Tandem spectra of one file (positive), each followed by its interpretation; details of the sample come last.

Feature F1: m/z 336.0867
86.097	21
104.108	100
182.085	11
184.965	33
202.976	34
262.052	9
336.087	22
Small ions: 104.108 C5H14NO+, 86.097 C5H12N+. Commonly read as 104.108 (choline), 86.097 (leucine or isoleucine immonium), though other structures fit. Elutes at 34.1 min.

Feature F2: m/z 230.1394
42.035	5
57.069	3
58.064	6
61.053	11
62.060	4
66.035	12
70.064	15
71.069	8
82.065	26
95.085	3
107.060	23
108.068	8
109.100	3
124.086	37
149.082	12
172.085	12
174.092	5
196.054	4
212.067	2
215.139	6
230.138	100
Small ions: 95.085 C7H11+, 82.065 C5H8N+, 70.064 C4H8N+, 66.035 C4H4N+, 62.060 C2H8NO+, 58.064 C3H8N+, 57.069 C4H9+, 42.035 C2H4N+. Commonly read as 70.064 (proline immonium), though other structures fit. Elutes at 34.2 min.

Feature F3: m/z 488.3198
46.041	3
59.049	2	C3H7O+
70.064	3
70.077	2
86.094	2
97.066	2	C6H9O+
104.106	1	C5H14NO+
158.089	5
173.125	1
175.117	10
177.111	1
189.123	1	C8H17N2O3+
258.112	4	C15H16NO3+
271.174	2	C7H23N6O5+
312.296	3
446.296	4	C20H40N5O6+ (loss of CH2N2)
453.208	1
454.337	1
458.303	3
471.295	5	C21H39N6O6+ (loss of NH3)
488.318	100	C21H42N7O6+ (precursor)
Tentative composition C21H42N7O6+. This scan alone may not settle the call. Elutes at 34.2 min.

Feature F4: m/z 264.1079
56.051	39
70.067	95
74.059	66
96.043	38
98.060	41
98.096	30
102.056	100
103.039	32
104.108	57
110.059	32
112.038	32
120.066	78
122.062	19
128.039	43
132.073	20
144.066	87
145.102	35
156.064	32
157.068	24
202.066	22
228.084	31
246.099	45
Tentative composition C10H18NO7+. Another ion of the same compound would help confirm this. Elutes at 34.9 min.

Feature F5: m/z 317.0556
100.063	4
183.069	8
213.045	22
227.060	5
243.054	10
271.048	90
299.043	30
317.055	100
Ranked ion formulas (unconfirmed): C10H13N4O6S+ 0.17. Mass differences fit C2H2O3 to 243.054. Elutes at 35.1 min.

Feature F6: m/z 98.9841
62.963	19
80.974	100	H2O3P+ (loss of H2O)
98.984	13	H4O4P+ (precursor)
Tentative composition H4O4P+. Possibly formed in the source. Elutes at 35.3 min.

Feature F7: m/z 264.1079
45.035	81
56.049	68	C3H6N+
57.034	26	C3H5O+
58.067	36
73.028	19	C3H5O2+
74.061	67
86.061	38	C4H8NO+
98.059	27
99.062	20
102.056	100	C4H8NO2+
110.060	20	C6H8NO+
120.065	53	C4H10NO3+
127.036	27
132.070	46
136.074	21
140.070	46	C7H10NO2+
144.066	80	C6H10NO3+
154.049	64
162.070	21
186.073	33
189.087	31
202.071	68	C8H12NO5+ (loss of C2H6O2)
Tentative composition C10H18NO7+. Elutes at 35.4 min.

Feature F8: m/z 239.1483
45.034	100	C2H5O+
73.028	4	C3H5O2+
81.070	12	C6H9+
89.038	5	C7H5+
89.060	49	C4H9O2+
124.996	4
169.134	5
181.018	8
[M+H]+ of C10H22O6; probably pentaethylene glycol, OCCOCCOCCOCCOCCO or a near isomer. Elutes at 34.2 min.
Chance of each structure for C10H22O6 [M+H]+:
  pentaethylene glycol, OCCOCCOCCOCCOCCO (0.40)
  something else (0.60)

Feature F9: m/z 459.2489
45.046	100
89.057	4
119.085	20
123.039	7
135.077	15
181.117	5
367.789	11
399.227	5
Ranked ion formulas (unconfirmed): C25H35N2O6+ 0.25. Elutes at 35.1 min.

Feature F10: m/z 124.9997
45.034	72	C2H5O+ (loss of HPO3)
62.963	4
80.973	30	H2O3P+ (loss of C2H4O)
84.044	13
98.984	100	H4O4P+ (loss of C2H2)
125.000	17	C2H6O4P+ (precursor)
Ion C2H6O4P+, likely [M+H]+ of C2H5O4P; structure open. Elutes at 35.0 min.
Chance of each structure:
  O=P1(O)OCCO1 as [M+H]+ (0.39)
  2-Hydroxyethyl phosphate, O=P(O)(O)OCCO as [M+H-H2O]+ (0.08)
  something else (0.53)

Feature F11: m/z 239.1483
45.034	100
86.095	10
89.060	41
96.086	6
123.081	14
Ranked ion formulas (unconfirmed): C11H19N4O2+ 0.09. Small ions: 123.081 C8H11O+, 89.060 C4H9O2+, 86.095 C5H12N+, 45.034 C2H5O+. Commonly read as 89.060 (polyethylene glycol unit), though other structures fit. Elutes at 34.8 min.

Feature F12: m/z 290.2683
57.070	13	C4H9+
58.065	8	C3H8N+
60.044	8	C2H6NO+
74.060	7	C3H8NO+
85.039	14
86.059	5
88.075	16	C4H10NO+
104.072	6	C4H10NO2+
109.062	5
118.087	6	C5H12NO2+
122.079	8
124.075	5
142.033	10
149.024	7
158.129	9
242.246	100	C15H32NO+ (loss of CH4O2)
248.147	6
256.157	4
290.268	98	C16H36NO3+ (precursor)
[M+H]+ of C16H35NO3; a weak lead is N,N-bis(2-hydroxyethyl)dodecan-1-amine oxide, CCCCCCCCCCCC[N+]([O-])(CCO)CCO or something close to it. Elutes at 34.6 min.
Chance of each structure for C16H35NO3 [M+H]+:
  N,N-bis(2-hydroxyethyl)dodecan-1-amine oxide, CCCCCCCCCCCC[N+]([O-])(CCO)CCO (0.64)
  something else (0.36)

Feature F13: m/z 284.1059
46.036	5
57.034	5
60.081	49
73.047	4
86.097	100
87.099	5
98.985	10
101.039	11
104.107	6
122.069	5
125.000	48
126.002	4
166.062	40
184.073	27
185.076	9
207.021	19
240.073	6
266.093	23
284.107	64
Ranked ion formulas (unconfirmed): C13H19NO4P+ 0.49. Small ions: 104.107 C5H14NO+, 101.039 C8H5+, 86.097 C5H12N+, 60.081 C3H10N+. Elutes at 35.1 min.

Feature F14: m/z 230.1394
42.033	6	C2H4N+
43.054	8	C3H7+
70.064	5	C4H8N+
71.065	3
72.080	3	C4H10N+
82.066	15	C5H8N+
102.091	5
107.059	17	C6H7N2+
109.101	9	C8H13+
113.070	6
121.065	4
124.086	46	C6H10N3+
131.061	3	C8H7N2+ (loss of C4H9N3)
133.071	9
148.086	14	C8H10N3+ (loss of C4H6N2)
149.080	14
172.037	13
172.084	8
184.096	6
189.116	8
199.140	7
230.139	100	C12H16N5+ (precursor)
Tentative composition C12H16N5+. Elutes at 34.9 min.

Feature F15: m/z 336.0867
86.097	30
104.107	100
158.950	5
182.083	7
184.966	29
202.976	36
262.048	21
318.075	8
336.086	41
Small ions: 104.107 C5H14NO+, 86.097 C5H12N+. Commonly read as 104.107 (choline), though other structures fit. Elutes at 35.3 min.

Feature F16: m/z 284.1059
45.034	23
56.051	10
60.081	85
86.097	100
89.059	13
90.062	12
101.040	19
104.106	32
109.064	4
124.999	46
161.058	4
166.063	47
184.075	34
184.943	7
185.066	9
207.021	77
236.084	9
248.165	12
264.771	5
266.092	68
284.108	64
Ranked ion formulas (unconfirmed): C12H18N3O3S+ 0.78. If right, neutral C12H17N3O3S, [M+H]+. Under C12H18N3O3S+: fragment formulas: 236.084 C11H14N3OS+, 207.021 C9H7N2O2S+, 166.063 C4H12N3O2S+, 124.999 C4HN2O3+, 109.064 C7H9O+, 104.106 C5H14NO+, 86.097 C5H12N+, 60.081 C3H10N+, 56.051 C3H6N+, 45.034 C2H5O+. Elutes at 34.3 min.

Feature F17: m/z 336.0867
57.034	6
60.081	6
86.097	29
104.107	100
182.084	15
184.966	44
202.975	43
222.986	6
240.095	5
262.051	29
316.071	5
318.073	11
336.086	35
Small ions: 104.107 C5H14NO+, 86.097 C5H12N+, 60.081 C3H10N+, 57.034 C3H5O+. Commonly read as 104.107 (choline), 86.097 (leucine or isoleucine immonium), though other structures fit. Elutes at 34.7 min.

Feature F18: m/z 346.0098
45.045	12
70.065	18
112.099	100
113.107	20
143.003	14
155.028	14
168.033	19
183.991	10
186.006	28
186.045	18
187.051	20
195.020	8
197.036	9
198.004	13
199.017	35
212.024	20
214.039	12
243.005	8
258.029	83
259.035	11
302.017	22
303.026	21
Small ions: 113.107 C6H13N2+, 70.065 C4H8N+. Commonly read as 70.065 (proline immonium), though other structures fit. Elutes at 35.6 min.

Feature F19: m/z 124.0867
42.034	100	C2H4N+ (loss of C4H6N2)
43.018	4
45.035	10
56.050	20	C3H6N+ (loss of C3H4N2)
83.061	46	C4H7N2+ (loss of C2H3N)
95.059	6	C5H7N2+ (loss of CH3N)
98.984	7
107.063	15
122.024	4
122.096	9
124.087	83	C6H10N3+ (precursor)
Ion formula C6H10N3+; adduct and structure open. This scan alone may not settle the call. Elutes at 34.8 min.

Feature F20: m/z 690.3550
140.106	7	C8H14NO+
140.135	1
211.109	3	C13H16NaO+
280.094	7
280.130	1
434.112	1	C13H17N9NaO7+
485.087	1
619.314	6	C26H44N8NaO8+ (loss of C3H5NO)
645.049	7
672.334	2
690.355	100	C29H49N9NaO9+ (precursor)
Ion C29H49N9NaO9+, likely [M+Na]+ of C29H49N9O9; structure open. Another ion of the same compound would help confirm this. Elutes at 34.3 min.

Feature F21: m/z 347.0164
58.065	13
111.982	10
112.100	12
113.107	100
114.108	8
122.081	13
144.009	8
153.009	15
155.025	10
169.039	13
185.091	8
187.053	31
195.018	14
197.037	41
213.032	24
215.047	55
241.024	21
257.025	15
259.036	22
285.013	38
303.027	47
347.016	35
Tentative composition C12H7ClF3N4O3+. This scan alone may not settle the call. Elutes at 35.6 min.

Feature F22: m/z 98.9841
62.963	37	C2K+ (loss of 2 H2O)
80.974	100	C2H2KO+ (loss of H2O)
98.984	13	C2H4KO2+ (precursor)
Tentative composition C2H4KO2+. Elutes at 34.1 min.
Chance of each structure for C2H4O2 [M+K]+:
  acetate, CC(=O)O (0.27)
  something else (0.73)

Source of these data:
Source: Homo sapiens
MS platform: 6545 Q-TOF LC/MS
Dose: 20 uL injection
Study: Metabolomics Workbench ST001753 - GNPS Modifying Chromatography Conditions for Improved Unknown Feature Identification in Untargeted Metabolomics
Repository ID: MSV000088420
